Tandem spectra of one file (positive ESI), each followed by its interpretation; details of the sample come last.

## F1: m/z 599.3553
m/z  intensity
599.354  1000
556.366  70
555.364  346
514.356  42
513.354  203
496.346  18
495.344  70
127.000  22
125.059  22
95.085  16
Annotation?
Tentative composition C33H52NaO8+. (p = 0.59). Retention 351 s.
Peak assignments: m/z 599.354 C33H52NaO8+ precursor; m/z 555.364 C32H52NaO6+ loss of CO2; m/z 513.354 C30H50NaO5+ loss of C3H2O3; m/z 495.344 C30H48NaO4+; m/z 127.000 C3H4NaO4+; m/z 125.059 C7H9O2+; m/z 95.085 C7H11+

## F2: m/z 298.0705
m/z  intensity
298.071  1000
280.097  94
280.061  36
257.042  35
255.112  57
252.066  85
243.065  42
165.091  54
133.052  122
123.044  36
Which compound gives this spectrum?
Tentative composition C16H12NO5+. Retention 255 s.

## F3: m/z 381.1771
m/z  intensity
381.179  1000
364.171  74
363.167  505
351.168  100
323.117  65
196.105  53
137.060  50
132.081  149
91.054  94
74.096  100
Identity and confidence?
C20H26N2NaO4+; most likely C20H26N2O4 as [M+Na]+. No structure assigned. Another ion of the same compound would help confirm this. (p = 0.76). Retention 274 s.
Peak assignments: m/z 381.179 C20H26N2NaO4+ precursor; m/z 363.167 C20H24N2NaO3+ loss of H2O; m/z 351.168 C19H24N2NaO3+ loss of CH2O; m/z 137.060 C8H9O2+; m/z 132.081 C9H10N+; m/z 91.054 C7H7+; m/z 74.096 C4H12N+

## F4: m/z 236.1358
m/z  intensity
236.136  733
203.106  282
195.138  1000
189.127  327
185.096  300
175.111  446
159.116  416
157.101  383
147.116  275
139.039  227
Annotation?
C14H19O3+; most likely C14H18O3 as [M+H]+. No structure assigned. What was isolated is the M+1 isotope of that ion. (p = 0.80). Retention 354 s.

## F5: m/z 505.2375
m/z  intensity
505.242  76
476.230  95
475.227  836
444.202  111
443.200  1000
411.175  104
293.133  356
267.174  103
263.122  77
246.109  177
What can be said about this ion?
Precursor loses CH2O to 475.227. Retention 285 s.

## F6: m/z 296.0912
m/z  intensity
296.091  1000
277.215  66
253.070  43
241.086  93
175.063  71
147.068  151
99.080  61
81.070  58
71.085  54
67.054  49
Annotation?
Tentative formulas, best first: C17H14NO4+ (score 0.76, explains 77%). Top candidate: [M+H]+ of C17H13NO4. Under C17H14NO4+: main product ions: 241.086 C15H13O3+, 67.054 C5H7+. Retention 312 s.

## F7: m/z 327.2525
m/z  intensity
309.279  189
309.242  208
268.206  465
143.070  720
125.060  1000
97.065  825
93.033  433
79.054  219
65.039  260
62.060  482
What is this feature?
C19H35O4+; most likely C19H34O4 as [M+H]+. No structure assigned. (p = 0.89). Retention 425 s.
Peak assignments: m/z 309.242 C19H33O3+ loss of H2O; m/z 143.070 C7H11O3+; m/z 125.060 C7H9O2+; m/z 97.065 C6H9O+; m/z 93.033 C6H5O+; m/z 79.054 C6H7+; m/z 65.039 C5H5+

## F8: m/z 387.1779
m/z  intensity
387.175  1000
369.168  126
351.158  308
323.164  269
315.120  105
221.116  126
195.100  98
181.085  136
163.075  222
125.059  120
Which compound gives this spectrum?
Precursor loses H2O to 369.168, 2 H2O to 351.158. By mass alone: 125.059 C7H9O2+. Retention 315 s.

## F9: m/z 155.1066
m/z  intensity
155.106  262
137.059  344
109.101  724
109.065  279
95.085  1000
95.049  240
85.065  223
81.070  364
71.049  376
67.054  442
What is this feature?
C9H15O2+; most likely C9H14O2 as [M+H]+. No structure assigned. (p = 0.80). Retention 219 s.
Candidates for C9H14O2 [M+H]+, with the chance of each: 5-pent-1-enyloxolan-2-one, CCCC=CC1CCC(=O)O1, p=15%; not listed, p=85%
Peak assignments: m/z 155.106 C9H15O2+ precursor; m/z 109.101 C8H13+ loss of CH2O2; m/z 109.065 C7H9O+ loss of C2H6O; m/z 95.085 C7H11+ loss of C2H4O2; m/z 95.049 C6H7O+ loss of C3H8O; m/z 85.065 C5H9O+ loss of C4H6O; m/z 81.070 C6H9+ loss of C3H6O2; m/z 71.049 C4H7O+ loss of C5H8O; m/z 67.054 C5H7+ loss of C4H8O2

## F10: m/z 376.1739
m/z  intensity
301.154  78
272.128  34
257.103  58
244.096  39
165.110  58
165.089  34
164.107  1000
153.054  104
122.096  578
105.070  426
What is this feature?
By mass alone: 164.107 C10H14NO+, 153.054 C8H9O3+, 122.096 C8H12N+, 105.070 C8H9+. Retention 193 s.

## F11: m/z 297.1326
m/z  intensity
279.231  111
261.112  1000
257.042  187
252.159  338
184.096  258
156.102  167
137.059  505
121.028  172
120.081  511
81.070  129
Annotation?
Precursor loses 2 H2O to 261.112. By mass alone: 156.102 C8H14NO2+, 120.081 C8H10N+, 81.070 C6H9+. Possible markers: 120.081 (phenylalanine immonium). Retention 238 s.

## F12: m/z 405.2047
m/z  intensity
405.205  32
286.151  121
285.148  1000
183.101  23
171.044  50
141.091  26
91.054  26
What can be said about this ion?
C26H29O4+; most likely C26H28O4 as [M+H]+. No structure assigned. (p = 0.84). Retention 400 s.
Peak assignments: m/z 405.205 C26H29O4+ precursor; m/z 285.148 C18H21O3+; m/z 171.044 C11H7O2+

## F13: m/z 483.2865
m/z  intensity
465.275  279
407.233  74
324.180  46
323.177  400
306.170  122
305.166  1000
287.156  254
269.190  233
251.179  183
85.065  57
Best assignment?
Precursor loses H2O to 465.275. By mass alone: 85.065 C5H9O+. Retention 422 s.

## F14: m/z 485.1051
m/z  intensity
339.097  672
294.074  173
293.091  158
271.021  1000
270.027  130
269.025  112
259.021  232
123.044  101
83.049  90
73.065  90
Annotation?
By mass alone: 123.044 C7H7O2+, 83.049 C5H7O+, 73.065 C4H9O+. Retention 244 s.

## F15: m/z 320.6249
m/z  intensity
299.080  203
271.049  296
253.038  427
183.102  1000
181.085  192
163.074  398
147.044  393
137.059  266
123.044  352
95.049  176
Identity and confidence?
By mass alone: 95.049 C6H7O+. Retention 182 s.

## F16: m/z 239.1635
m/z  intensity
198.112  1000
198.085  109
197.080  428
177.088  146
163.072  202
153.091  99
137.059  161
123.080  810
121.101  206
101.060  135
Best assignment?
Tentative composition C14H23O3+. Some main peaks are unassigned, so the spectrum may be mixed. Retention 263 s.

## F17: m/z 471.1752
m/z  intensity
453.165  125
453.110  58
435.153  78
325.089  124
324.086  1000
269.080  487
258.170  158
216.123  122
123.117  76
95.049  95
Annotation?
Tentative composition C24H27N2O8+. (p = 0.56). Retention 270 s.
Peak assignments: m/z 453.165 C24H25N2O7+ loss of H2O; m/z 435.153 C24H23N2O6+ loss of 2 H2O; m/z 324.086 C18H14NO5+; m/z 269.080 C16H13O4+; m/z 216.123 C10H18NO4+; m/z 123.117 C9H15+; m/z 95.049 C6H7O+

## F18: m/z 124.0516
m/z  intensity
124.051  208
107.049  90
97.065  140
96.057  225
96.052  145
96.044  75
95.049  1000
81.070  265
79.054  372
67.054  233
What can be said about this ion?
Precursor loses CO to 96.057. By mass alone: 107.049 C7H7O+, 96.044 C5H6NO+, 95.049 C6H7O+, 79.054 C6H7+, 67.054 C5H7+. Retention 290 s.

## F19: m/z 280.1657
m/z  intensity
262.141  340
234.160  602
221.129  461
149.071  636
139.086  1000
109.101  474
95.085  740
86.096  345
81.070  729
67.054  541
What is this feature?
Precursor loses CH2O2 to 234.160. By mass alone: 139.086 C7H11N2O+, 109.101 C8H13+, 95.085 C7H11+, 86.096 C5H12N+, 81.070 C6H9+, 67.054 C5H7+. Possible markers: 86.096 (leucine or isoleucine immonium). Tentative formulas, best first: C14H22N3O3+ (score 0.34, explains 83%). Retention 215 s.

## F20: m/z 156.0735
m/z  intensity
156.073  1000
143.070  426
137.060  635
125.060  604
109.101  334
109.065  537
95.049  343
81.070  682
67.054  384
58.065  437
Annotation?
By mass alone: 58.065 C3H8N+. Retention 192 s.

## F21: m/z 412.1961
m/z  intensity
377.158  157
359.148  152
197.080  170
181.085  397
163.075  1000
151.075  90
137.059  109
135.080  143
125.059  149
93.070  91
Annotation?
Tentative composition C20H30NO8+. (p = 0.64). Retention 237 s.
Peak assignments: m/z 377.158 C20H25O7+ loss of H2O + NH3; m/z 359.148 C20H23O6+ loss of 2 H2O + NH3; m/z 197.080 C10H13O4+; m/z 181.085 C10H13O3+; m/z 163.075 C10H11O2+; m/z 151.075 C9H11O2+; m/z 137.059 C8H9O2+; m/z 135.080 C9H11O+; m/z 125.059 C7H9O2+; m/z 93.070 C7H9+

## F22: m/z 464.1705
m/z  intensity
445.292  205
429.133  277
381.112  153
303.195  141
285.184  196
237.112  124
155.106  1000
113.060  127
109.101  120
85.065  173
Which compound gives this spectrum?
Precursor loses H2O + NH3 to 429.133. By mass alone: 155.106 C9H15O2+, 113.060 C6H9O2+, 109.101 C8H13+, 85.065 C5H9O+. Retention 268 s.

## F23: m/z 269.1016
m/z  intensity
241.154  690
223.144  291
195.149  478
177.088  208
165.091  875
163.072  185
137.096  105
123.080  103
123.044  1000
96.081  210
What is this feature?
Tentative composition C13H17O6+. (p = 0.76). Retention 240 s.
Peak assignments: m/z 165.091 C10H13O2+; m/z 137.096 C9H13O+; m/z 123.080 C8H11O+; m/z 123.044 C7H7O2+

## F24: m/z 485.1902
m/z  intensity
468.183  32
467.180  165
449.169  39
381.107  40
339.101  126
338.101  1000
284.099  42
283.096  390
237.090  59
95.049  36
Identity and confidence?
Precursor loses H2O to 467.180. Tentative formulas, best first: C25H29N2O8+ (score 0.82, explains 91%). Under C25H29N2O8+: main product ions: 467.180 C25H27N2O7+, 339.101 C23H15O3+, 338.101 C19H16NO5+, 283.096 C17H15O4+, 237.090 C16H13O2+. Retention 270 s.

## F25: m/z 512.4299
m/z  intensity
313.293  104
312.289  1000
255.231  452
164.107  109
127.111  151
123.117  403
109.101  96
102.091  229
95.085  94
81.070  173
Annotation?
Tentative composition C30H58NO5+. (p = 0.76). Retention 409 s.
Peak assignments: m/z 312.289 C19H38NO2+; m/z 255.231 C16H31O2+; m/z 164.107 C10H14NO+; m/z 127.111 C8H15O+; m/z 123.117 C9H15+; m/z 109.101 C8H13+; m/z 95.085 C7H11+; m/z 81.070 C6H9+

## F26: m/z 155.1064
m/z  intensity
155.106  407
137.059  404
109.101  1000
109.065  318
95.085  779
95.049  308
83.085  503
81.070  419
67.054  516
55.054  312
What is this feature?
C9H15O2+; most likely C9H14O2 as [M+H]+. No structure assigned. (p = 0.80). Retention 250 s.
Candidates for C9H14O2 [M+H]+, with the chance of each: 5-pent-1-enyloxolan-2-one, CCCC=CC1CCC(=O)O1, p=15%; not listed, p=85%
Peak assignments: m/z 155.106 C9H15O2+ precursor; m/z 109.101 C8H13+ loss of CH2O2; m/z 109.065 C7H9O+ loss of C2H6O; m/z 95.085 C7H11+ loss of C2H4O2; m/z 95.049 C6H7O+ loss of C3H8O; m/z 83.085 C6H11+ loss of C3H4O2; m/z 81.070 C6H9+ loss of C3H6O2; m/z 67.054 C5H7+ loss of C4H8O2; m/z 55.054 C4H7+

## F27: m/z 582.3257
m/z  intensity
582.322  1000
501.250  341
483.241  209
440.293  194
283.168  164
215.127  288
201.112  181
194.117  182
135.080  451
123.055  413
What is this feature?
By mass alone: 135.080 C9H11O+, 123.055 C6H7N2O+. Retention 303 s.

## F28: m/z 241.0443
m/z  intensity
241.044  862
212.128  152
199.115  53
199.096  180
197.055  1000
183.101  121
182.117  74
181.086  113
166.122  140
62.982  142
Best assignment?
Precursor loses CO2 to 197.055. Retention 216 s.

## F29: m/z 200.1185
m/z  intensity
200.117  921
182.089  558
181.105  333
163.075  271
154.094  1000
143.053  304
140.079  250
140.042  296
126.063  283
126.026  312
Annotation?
Unknown. Retention 281 s.

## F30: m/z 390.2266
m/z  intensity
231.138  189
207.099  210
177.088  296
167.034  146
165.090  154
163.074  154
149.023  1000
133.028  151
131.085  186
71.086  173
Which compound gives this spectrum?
Ion formula C22H32NO5+; adduct and structure open. This scan alone may not settle the call. (p = 0.95). Retention 302 s.
Peak assignments: m/z 231.138 C15H19O2+; m/z 167.034 C8H7O4+; m/z 165.090 C10H13O2+; m/z 149.023 C8H5O3+; m/z 133.028 C8H5O2+; m/z 131.085 C10H11+; m/z 71.086 C5H11+

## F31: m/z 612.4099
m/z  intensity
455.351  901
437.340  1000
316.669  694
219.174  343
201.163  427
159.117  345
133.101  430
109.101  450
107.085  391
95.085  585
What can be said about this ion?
By mass alone: 159.117 C12H15+, 133.101 C10H13+, 109.101 C8H13+, 107.085 C8H11+, 95.085 C7H11+. Retention 325 s.

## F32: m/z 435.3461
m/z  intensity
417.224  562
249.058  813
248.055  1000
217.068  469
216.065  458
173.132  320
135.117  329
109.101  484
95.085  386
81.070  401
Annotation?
Tentative composition C27H47O4+. (p = 0.87). Retention 436 s.
Peak assignments: m/z 173.132 C13H17+; m/z 135.117 C10H15+; m/z 109.101 C8H13+; m/z 95.085 C7H11+; m/z 81.070 C6H9+

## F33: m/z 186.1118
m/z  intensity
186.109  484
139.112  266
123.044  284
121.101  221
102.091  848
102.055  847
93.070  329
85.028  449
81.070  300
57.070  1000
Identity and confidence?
C9H16NO3+; most likely C9H15NO3 as [M+H]+. No structure assigned. (p = 0.79). Retention 284 s.
Candidates for C9H15NO3 [M+H]+, with the chance of each: CC(=O)CC(=O)NC(=O)CC(C)C (in silico), p=7%; 2-methyl-N-(3-oxobutanoyl)butanamide, CCC(C)C(=O)NC(=O)CC(C)=O, p=6%; N-(3-oxobutanoyl)pentanamide, CCCCC(=O)NC(=O)CC(C)=O, p=4%; not listed, p=83%
Peak assignments: m/z 123.044 C7H7O2+ loss of C2H9NO; m/z 102.091 C5H12NO+ loss of C4H4O2; m/z 102.055 C4H8NO2+ loss of C5H8O; m/z 93.070 C7H9+ loss of C2H7NO3; m/z 85.028 C4H5O2+; m/z 81.070 C6H9+; m/z 57.070 C4H9+

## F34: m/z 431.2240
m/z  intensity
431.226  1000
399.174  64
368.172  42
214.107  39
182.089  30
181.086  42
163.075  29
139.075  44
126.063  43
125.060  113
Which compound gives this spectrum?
Tentative composition C19H36NaO9+. Another ion of the same compound would help confirm this. Retention 246 s.

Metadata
Species: Alternaria
Acquired on: Q Exactive
Study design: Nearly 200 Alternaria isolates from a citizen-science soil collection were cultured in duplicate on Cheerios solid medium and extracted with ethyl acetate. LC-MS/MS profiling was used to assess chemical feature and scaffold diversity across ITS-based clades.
Extract: ethyl acetate
Time: 3 weeks
Method: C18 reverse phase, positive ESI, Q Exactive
Material: fungal culture extract
Data set: Chemical and Genetic Fungal Diversity
MassIVE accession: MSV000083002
